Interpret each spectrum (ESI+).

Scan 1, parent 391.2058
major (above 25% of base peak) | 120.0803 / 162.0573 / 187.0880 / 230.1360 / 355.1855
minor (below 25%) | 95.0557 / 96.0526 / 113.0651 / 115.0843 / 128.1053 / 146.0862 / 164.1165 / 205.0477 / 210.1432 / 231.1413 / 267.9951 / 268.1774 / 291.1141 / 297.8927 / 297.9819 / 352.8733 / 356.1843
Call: Mass differences fit 2 H2O to 355.1855. Fragments with one fitting formula: 120.0803 C8H10N+. Commonly read as 120.0803 (phenylalanine immonium), though other structures fit. Retention 97 s.

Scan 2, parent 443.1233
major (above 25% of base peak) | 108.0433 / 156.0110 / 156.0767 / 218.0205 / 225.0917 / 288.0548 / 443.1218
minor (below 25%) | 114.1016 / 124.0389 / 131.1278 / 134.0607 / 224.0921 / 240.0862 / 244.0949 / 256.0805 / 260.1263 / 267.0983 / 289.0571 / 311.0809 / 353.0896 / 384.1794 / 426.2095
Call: Candidate ion formulas, none certain: C17H23N4O8S+ 0.22. Mass differences fit C5H8O4 to 311.0809. Fragments with one fitting formula: 156.0767 C6H10N3O2+. Retention 204 s.

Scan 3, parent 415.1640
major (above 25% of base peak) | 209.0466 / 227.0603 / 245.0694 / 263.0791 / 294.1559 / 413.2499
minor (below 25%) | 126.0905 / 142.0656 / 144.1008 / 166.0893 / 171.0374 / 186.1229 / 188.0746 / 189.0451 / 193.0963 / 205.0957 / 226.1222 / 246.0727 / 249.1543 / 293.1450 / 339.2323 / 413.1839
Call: Fragments with one fitting formula: 142.0656 C10H8N+. Retention 214 s.

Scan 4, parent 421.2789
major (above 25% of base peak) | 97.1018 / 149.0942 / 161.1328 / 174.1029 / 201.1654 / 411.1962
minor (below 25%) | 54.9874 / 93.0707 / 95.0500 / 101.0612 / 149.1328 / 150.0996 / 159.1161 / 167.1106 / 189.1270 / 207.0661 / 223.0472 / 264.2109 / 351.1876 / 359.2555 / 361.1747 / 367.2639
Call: Fragments with one fitting formula: 161.1328 C12H17+, 159.1161 C12H15+, 149.1328 C11H17+, 97.1018 C7H13+. Retention 367 s.

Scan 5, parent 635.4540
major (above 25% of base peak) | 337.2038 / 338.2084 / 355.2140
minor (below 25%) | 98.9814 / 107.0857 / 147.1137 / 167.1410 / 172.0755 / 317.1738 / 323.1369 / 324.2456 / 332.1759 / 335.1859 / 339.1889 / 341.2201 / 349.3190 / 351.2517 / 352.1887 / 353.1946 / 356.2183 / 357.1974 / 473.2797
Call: Fragments with one fitting formula: 107.0857 C8H11+. Retention 404 s.

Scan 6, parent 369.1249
major (above 25% of base peak) | 91.0549 [C7H7+] / 165.0708 / 166.0771 [C13H10+•] / 243.0568 / 261.0688 / 279.0801 [C21H11O+ (loss of H11O3P)] / 369.1249 [C21H22O4P+ precursor]
minor (below 25%) | 107.0485 [C7H7O+] / 154.0120 / 167.0807 / 178.0783 / 179.0854 [C14H11+] / 180.0970 / 181.1010 [C14H13+] / 189.0303 [C7H10O4P+] / 196.0880 [C14H12O+•] / 197.0965 [C14H13O+] / 241.1044 / 244.0617 / 256.1245 [C20H16+•] / 262.0800 / 324.3210
Call: Likely formula C21H21O4P ([M+H]+, ion C21H22O4P+). Likely class: Organic phosphoric acids and derivatives. Retention 446 s.
Possible structures for C21H21O4P [M+H]+ (probability): Tri-o-tolyl phosphate, Cc1ccccc1OP(=O)(Oc1ccccc1C)Oc1ccccc1C, p=21%; Tris(4-methylphenyl) phosphate, Cc1ccc(OP(=O)(Oc2ccc(C)cc2)Oc2ccc(C)cc2)cc1, p=15%; Tri-m-Tolyl Phosphate, Cc1cccc(OP(=O)(Oc2cccc(C)c2)Oc2cccc(C)c2)c1, p=11%; Cc1ccc(OP(=O)(Oc2cccc(C)c2)Oc2cccc(C)c2)cc1, p=3%; other, p=50%

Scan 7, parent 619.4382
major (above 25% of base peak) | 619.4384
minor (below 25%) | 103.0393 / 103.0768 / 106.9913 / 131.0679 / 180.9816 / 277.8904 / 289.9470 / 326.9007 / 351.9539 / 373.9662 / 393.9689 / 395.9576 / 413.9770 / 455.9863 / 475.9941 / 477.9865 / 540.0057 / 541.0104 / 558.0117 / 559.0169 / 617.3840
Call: Fragments with one fitting formula: 103.0393 C4H7O3+. Retention 455 s.

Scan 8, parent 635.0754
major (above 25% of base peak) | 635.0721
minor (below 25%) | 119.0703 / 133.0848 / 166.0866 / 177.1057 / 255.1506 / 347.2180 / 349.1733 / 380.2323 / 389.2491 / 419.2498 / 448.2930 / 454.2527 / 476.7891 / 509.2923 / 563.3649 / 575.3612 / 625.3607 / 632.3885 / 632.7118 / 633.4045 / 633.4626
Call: Fragments with one fitting formula: 166.0866 C9H12NO2+, 119.0703 C5H11O3+. Retention 549 s.

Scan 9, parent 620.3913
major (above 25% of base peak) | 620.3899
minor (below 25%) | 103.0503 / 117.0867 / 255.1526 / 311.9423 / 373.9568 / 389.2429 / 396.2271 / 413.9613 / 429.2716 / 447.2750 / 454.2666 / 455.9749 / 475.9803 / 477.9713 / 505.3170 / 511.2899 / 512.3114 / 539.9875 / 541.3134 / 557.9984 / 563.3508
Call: Fragments with one fitting formula: 103.0503 C3H7N2O2+. Retention 554 s.

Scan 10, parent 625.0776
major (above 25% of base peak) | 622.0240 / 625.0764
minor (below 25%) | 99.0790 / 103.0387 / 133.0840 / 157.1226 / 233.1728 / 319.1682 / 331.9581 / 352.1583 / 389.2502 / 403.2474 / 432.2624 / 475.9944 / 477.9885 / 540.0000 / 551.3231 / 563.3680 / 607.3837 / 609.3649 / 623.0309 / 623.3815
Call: Fragments with one fitting formula: 157.1226 C9H17O2+, 103.0387 C4H7O3+. Retention 563 s.

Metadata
Species: Mus musculus
Mass spectrometer: maXis
Treatment: 2FL in drinking water
Material: feces
Method: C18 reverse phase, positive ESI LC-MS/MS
Time: day after treatment: d16
Treatment stage: Post-treatment
